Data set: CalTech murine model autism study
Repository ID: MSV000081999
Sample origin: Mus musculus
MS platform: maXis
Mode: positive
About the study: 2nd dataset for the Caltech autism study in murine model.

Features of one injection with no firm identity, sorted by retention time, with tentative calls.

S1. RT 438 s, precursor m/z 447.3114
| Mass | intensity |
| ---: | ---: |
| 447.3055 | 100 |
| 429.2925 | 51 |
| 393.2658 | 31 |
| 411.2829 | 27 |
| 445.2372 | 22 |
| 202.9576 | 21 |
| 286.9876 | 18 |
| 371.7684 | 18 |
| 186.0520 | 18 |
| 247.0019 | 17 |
Tentative composition C27H43O5+. This scan alone may not settle the call. Much of the strong signal is not assigned to this ion.

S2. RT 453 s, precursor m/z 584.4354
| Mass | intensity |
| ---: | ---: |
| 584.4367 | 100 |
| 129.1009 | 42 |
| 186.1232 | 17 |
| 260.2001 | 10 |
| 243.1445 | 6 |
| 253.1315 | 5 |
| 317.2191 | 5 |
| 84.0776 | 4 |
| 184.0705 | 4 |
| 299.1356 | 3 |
Likely formula C30H57N5O6 ([M+H]+, ion C30H58N5O6+). This scan alone may not settle the call.
Assigned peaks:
  129.1009 C6H13N2O+
  184.0705 C7H10N3O3+
  186.1232 C8H16N3O2+
  243.1445 C10H19N4O3+
  253.1315 C16H17N2O+
  260.2001 C17H26NO+
  317.2191 C19H29N2O2+
  584.4367 C30H58N5O6+ precursor

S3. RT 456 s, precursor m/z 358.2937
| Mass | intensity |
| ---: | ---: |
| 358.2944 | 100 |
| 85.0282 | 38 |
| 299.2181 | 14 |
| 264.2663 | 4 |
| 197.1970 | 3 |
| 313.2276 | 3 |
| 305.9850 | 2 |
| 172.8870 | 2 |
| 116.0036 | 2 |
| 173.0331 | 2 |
Tentative composition C20H40NO4+.
Assigned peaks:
  85.0282 C4H5O2+
  264.2663 C18H34N+ (loss of C2H6O4)
  299.2181 C17H31O4+ (loss of C3H9N)
  358.2944 C20H40NO4+ precursor

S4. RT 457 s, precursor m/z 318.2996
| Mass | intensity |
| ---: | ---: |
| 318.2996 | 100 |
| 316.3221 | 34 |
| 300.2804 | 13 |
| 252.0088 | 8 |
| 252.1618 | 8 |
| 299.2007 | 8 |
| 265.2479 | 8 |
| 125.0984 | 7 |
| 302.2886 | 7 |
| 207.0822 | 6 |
Tentative composition C18H40NO3+.

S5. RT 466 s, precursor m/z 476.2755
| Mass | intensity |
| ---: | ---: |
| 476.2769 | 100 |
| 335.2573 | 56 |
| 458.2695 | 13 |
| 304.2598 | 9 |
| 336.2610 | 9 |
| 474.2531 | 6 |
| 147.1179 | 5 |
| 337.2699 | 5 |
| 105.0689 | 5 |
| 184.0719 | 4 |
Tentative composition C23H43NO7P+.
Assigned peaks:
  105.0689 C8H9+
  184.0719 C5H15NO4P+
  304.2598 C20H34NO+ (loss of C3H9O6P)
  335.2573 C21H35O3+ (loss of C2H8NO4P)
  337.2699 C21H37O3+ (loss of C2H6NO4P)
  476.2769 C23H43NO7P+ precursor

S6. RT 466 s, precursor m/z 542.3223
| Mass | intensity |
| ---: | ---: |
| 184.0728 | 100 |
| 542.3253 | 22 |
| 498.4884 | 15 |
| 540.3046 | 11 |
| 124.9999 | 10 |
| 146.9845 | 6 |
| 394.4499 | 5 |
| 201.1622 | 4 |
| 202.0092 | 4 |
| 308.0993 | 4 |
Likely formula C28H48NO7P ([M+H]+, ion C28H49NO7P+).
Assigned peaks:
  124.9999 C2H6O4P+
  146.9845 C4H4O4P+
  201.1622 C15H21+
  202.0092 C3H9NO7P+
  542.3253 C28H49NO7P+ precursor

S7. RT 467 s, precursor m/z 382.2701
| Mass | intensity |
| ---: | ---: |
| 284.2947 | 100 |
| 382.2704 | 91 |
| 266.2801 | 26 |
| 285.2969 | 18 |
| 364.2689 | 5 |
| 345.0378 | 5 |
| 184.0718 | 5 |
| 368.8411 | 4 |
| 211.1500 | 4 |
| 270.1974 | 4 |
A weak lead: SPBP 18:0;O2, C18H40NO5P, [M+H]+.
Assigned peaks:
  184.0718 C5H15NO4P+ (loss of C13H26O)
  284.2947 C18H38NO+ (loss of H3PO4)
  382.2704 C18H41NO5P+ precursor

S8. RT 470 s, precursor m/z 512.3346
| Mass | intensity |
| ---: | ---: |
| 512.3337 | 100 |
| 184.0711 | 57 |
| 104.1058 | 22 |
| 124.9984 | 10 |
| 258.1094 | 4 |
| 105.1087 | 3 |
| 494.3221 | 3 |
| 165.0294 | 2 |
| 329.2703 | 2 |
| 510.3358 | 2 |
A weak lead: LPC 16:0;O, C24H50NO8P, [M+H]+.
Assigned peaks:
  104.1058 C5H14NO+
  124.9984 C2H6O4P+
  165.0294 C5H10O4P+
  184.0711 C5H15NO4P+
  494.3221 C24H49NO7P+ (loss of H2O)
  512.3337 C24H51NO8P+ precursor

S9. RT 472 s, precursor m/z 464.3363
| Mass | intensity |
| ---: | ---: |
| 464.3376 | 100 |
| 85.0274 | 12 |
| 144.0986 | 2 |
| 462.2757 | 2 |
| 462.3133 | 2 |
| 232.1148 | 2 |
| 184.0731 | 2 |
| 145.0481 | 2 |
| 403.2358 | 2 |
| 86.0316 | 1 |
Tentative composition C27H46NO5+.
Assigned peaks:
  85.0274 C4H5O2+
  145.0481 C6H9O4+
  184.0731 C12H10NO+
  232.1148 C10H18NO5+
  464.3376 C27H46NO5+ precursor

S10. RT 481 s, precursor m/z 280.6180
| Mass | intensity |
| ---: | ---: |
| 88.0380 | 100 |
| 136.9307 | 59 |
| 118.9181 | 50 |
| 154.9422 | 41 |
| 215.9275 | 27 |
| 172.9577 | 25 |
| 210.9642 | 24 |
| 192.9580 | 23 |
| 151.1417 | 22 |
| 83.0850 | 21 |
Formula: undetermined. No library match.

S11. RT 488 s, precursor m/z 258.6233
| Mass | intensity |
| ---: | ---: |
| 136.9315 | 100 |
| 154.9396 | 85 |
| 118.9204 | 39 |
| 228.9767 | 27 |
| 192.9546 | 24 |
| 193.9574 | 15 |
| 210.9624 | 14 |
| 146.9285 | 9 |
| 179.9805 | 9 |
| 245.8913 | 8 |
Reads as inorganic or metal-containing ion.

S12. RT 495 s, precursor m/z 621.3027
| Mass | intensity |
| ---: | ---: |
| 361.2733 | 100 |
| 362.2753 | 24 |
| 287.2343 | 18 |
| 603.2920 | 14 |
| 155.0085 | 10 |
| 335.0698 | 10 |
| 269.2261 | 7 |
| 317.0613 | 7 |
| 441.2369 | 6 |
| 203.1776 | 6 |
Likely the lipid LPI 20:4 (C29H49O12P, [M+H]+).
Assigned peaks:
  155.0085 C3H8O5P+
  203.1776 C15H23+
  269.2261 C20H29+
  287.2343 C20H31O+
  361.2733 C23H37O3+
  441.2369 C23H38O6P+ (loss of C6H12O6)
  603.2920 C29H48O11P+ (loss of H2O)

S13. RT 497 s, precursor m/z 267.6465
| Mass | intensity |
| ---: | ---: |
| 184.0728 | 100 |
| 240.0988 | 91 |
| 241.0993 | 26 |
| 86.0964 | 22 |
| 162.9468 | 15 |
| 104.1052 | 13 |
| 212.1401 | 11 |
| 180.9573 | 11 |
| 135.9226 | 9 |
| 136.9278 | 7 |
Formula: undetermined. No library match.

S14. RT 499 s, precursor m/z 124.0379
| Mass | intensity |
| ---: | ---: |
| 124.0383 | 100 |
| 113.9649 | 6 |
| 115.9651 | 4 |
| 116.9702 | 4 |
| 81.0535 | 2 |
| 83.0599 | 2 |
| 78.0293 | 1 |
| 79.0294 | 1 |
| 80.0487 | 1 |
Tentative composition C6H6NO2+. This scan alone may not settle the call.

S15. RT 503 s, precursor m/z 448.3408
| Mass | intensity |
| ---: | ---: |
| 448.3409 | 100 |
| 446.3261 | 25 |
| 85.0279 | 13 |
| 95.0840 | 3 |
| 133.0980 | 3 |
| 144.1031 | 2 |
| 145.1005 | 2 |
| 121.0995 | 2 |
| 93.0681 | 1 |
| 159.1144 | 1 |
Ion formula C27H46NO4+; adduct and structure open.

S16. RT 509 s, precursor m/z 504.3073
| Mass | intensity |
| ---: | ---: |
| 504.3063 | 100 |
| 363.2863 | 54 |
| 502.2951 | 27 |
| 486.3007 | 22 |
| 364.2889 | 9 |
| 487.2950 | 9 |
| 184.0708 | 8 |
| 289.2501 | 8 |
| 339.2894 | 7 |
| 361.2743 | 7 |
Tentative composition C25H47NO7P+.
Assigned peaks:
  184.0708 C5H15NO4P+
  289.2501 C20H33O+
  361.2743 C23H37O3+ (loss of C2H10NO4P)
  363.2863 C23H39O3+ (loss of C2H8NO4P)
  504.3063 C25H47NO7P+ precursor

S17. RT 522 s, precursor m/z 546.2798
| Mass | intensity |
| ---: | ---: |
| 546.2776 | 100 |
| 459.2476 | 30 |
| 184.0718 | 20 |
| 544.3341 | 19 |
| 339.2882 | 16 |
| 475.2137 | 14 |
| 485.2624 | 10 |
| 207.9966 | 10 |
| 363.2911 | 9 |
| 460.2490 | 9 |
Likely the lipid LPS 18:1 (C24H46NO9P, [M+Na]+).
Assigned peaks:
  207.9966 C3H8NNaO6P+
  339.2882 C21H39O3+
  485.2624 C23H43NaO7P+ (loss of CH3NO2)
  546.2776 C24H46NNaO9P+ precursor

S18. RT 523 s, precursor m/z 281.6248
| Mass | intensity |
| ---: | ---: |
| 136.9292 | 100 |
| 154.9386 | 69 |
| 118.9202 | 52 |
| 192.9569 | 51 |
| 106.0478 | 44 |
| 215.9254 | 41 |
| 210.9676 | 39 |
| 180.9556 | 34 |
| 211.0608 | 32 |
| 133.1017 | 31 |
Formula: undetermined. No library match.

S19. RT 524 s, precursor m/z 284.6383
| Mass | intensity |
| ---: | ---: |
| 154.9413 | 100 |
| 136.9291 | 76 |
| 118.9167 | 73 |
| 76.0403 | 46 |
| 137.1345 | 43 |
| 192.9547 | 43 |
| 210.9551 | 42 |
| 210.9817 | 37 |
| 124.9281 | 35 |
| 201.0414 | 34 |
Reads as inorganic or metal-containing ion. This scan alone may not settle the call.

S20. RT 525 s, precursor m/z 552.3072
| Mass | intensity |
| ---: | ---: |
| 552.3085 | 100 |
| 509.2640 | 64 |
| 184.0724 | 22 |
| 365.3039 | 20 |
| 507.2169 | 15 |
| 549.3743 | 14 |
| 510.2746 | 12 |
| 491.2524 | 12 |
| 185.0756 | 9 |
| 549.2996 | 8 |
Formula candidates: C29H47NO7P+, score 0.12. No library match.

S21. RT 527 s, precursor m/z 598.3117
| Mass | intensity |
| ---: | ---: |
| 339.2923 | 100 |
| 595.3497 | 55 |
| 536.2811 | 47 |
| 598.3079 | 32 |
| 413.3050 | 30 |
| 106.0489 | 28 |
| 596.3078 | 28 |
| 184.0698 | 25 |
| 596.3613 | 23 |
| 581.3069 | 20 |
Low-mass fragments fit 106.0489 C3H8NO3+. Formula: undetermined. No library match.

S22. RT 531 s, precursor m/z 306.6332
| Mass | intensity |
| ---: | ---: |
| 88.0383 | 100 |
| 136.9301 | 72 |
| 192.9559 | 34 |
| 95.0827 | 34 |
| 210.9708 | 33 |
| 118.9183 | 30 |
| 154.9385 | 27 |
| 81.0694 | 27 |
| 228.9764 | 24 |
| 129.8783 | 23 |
Low-mass fragments fit 88.0383 C3H6NO2+, 81.0694 C6H9+. Formula: undetermined. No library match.

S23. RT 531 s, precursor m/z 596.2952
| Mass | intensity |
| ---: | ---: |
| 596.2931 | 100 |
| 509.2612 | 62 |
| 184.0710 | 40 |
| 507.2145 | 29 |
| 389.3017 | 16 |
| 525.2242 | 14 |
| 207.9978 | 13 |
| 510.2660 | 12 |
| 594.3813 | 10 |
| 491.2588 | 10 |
A weak lead: LPS 22:4, C28H48NO9P, [M+Na]+.

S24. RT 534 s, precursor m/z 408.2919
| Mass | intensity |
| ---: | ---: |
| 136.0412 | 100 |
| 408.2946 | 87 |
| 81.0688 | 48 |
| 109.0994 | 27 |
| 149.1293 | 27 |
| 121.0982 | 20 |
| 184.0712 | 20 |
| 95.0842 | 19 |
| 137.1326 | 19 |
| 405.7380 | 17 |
Formula candidates: C24H42NO2S+, score 0.55. Top candidate: [M+H]+ of C24H41NO2S. Under C24H42NO2S+: peaks explained: 137.1326 C10H17+, 136.0412 C4H10NO2S+, 109.0994 C8H13+, 95.0842 C7H11+, 81.0688 C6H9+. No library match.

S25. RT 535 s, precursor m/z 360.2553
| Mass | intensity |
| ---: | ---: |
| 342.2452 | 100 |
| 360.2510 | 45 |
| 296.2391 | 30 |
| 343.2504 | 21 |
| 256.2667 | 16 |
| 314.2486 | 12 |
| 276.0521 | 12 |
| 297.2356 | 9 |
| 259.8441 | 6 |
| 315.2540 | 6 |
Tentative composition C19H38NO3S+.
Assigned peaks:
  296.2391 C18H34NS+ (loss of CH2O2 + H2O)
  314.2486 C18H36NOS+ (loss of CH2O2)
  342.2452 C19H36NO2S+ (loss of H2O)
  360.2510 C19H38NO3S+ precursor

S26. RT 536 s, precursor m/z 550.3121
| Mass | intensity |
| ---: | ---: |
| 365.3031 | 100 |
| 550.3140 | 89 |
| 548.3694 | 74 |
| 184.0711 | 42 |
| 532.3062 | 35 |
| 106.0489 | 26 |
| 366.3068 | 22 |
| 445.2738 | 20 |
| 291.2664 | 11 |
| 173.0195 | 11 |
A weak lead: LPS 20:2, C26H48NO9P, [M+H]+.
Assigned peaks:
  106.0489 C3H8NO3+
  173.0195 C3H10O6P+
  184.0711 C5H15NO4P+
  291.2664 C20H35O+
  365.3031 C23H41O3+ (loss of C3H8NO6P)
  550.3140 C26H49NO9P+ precursor

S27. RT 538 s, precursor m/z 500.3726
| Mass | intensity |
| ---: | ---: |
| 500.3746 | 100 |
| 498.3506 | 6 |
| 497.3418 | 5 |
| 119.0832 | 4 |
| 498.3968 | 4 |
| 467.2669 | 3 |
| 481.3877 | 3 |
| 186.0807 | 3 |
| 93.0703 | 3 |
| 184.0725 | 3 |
Low-mass fragments fit 93.0703 C7H9+. Formula: undetermined. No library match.

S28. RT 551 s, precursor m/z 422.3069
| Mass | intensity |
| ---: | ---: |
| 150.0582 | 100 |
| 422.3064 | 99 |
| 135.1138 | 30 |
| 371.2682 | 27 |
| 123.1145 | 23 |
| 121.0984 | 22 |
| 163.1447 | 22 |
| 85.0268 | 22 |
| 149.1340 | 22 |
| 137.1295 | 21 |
Formula: undetermined. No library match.

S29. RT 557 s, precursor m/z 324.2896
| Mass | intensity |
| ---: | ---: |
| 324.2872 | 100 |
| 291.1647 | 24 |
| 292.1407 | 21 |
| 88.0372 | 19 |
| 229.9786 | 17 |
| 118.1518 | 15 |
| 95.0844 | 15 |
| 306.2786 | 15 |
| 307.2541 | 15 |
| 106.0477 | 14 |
Tentative composition C20H38NO2+. Much of the strong signal is not assigned to this ion.

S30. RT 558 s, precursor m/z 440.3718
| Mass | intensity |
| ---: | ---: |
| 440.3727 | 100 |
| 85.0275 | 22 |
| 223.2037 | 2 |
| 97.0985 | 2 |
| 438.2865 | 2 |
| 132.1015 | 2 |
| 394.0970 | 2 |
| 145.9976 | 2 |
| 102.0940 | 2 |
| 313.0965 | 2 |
Tentative composition C26H50NO4+. Likely class: Fatty Acyls.
Assigned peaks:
  85.0275 C4H5O2+
  132.1015 C6H14NO2+
  223.2037 C15H27O+
  440.3727 C26H50NO4+ precursor

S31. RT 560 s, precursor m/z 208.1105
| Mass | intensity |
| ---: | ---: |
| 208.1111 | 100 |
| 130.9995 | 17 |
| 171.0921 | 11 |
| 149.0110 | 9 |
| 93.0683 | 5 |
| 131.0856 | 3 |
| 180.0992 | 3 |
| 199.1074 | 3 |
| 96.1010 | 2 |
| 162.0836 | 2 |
Low-mass fragments fit 131.0856 C10H11+. Formula: undetermined. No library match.

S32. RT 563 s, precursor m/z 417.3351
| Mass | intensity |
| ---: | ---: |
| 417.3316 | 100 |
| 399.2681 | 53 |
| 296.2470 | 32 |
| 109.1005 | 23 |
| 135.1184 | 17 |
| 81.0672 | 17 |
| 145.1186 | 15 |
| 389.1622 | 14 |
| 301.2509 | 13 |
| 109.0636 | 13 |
Tentative composition C27H45O3+.

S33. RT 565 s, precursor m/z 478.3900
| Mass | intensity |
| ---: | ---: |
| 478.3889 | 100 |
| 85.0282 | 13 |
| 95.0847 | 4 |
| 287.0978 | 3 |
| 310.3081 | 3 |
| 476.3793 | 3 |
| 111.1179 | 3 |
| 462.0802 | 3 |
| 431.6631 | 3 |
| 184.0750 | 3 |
Tentative composition C29H52NO4+. This scan alone may not settle the call.

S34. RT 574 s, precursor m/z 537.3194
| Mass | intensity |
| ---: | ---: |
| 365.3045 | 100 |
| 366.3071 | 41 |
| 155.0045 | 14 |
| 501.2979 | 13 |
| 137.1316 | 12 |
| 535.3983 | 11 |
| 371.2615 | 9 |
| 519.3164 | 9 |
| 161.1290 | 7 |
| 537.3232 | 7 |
Likely the lipid LPG 20:2 (C26H49O9P, [M+H]+).
Assigned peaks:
  137.1316 C10H17+
  365.3045 C23H41O3+ (loss of C3H9O6P)
  501.2979 C26H46O7P+ (loss of 2 H2O)
